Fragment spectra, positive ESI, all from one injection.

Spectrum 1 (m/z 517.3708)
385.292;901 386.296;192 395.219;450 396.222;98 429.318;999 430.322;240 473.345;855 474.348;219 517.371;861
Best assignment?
[M+Na]+ of C26H54O8; a weak lead is Dodecylheptaglycol, CCCCCCCCCCCCOCCOCCOCCOCCOCCOCCOCCO or something close to it.
Peak formulas, by exact mass: 385.292: C20H42NaO5+; 429.318: C22H46NaO6+; 473.345: C24H50NaO7+; 517.371: precursor
Candidates for C26H54O8 [M+Na]+, with the chance of each: Dodecylheptaglycol, CCCCCCCCCCCCOCCOCCOCCOCCOCCOCCOCCO (56%); other (44%)

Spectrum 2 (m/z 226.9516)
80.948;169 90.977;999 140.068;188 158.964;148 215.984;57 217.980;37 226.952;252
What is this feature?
Reads as salt cluster ion (C3H3O6Na4+).

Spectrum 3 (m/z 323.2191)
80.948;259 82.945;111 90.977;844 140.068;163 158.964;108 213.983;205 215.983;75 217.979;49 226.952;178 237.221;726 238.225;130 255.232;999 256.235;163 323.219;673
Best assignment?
Ion formula C17H32NaO4+; adduct and structure open. Another ion of the same compound would help confirm this.

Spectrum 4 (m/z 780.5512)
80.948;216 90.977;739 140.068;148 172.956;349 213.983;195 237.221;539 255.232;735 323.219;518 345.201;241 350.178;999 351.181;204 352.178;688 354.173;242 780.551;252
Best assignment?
Ion formula C42H80NNaO8P+; adduct and structure open. A better scan would help confirm this.

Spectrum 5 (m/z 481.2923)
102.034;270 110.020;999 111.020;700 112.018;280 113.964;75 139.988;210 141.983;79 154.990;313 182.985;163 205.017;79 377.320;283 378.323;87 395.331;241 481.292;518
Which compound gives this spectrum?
Not annotated.

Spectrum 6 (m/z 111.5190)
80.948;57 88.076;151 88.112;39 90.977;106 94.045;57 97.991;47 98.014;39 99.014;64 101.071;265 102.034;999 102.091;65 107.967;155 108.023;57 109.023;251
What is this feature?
No confident match or formula.

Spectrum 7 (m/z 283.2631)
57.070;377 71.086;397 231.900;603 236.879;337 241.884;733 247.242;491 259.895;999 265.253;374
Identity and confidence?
Ion formula C18H35O2+; adduct and structure open. Much of the strong signal is not assigned to this ion.

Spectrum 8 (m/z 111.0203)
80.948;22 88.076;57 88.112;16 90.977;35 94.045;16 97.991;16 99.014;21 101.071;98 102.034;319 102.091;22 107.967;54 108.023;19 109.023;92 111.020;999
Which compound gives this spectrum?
No confident match or formula.
